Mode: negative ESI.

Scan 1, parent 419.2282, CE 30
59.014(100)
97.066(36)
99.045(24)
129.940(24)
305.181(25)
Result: Ion formula probably C20H35O9-. Estimated probability 0.64. The spectrum may be mixed. Elutes at 0.5 min.

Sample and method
Organism: Caenorhabditis elegans
Instrument: Thermo Orbitrap ID-X Tribrid
Method: negative mode lipidomics, C18
Time: day 1 adult
Medium: NGM plates with OP50, 51 mM NaCl
Material: whole worms (day 1 adults)
Genotype: wild type
Sample metadata: sample source: C.Elegans tissue
Study: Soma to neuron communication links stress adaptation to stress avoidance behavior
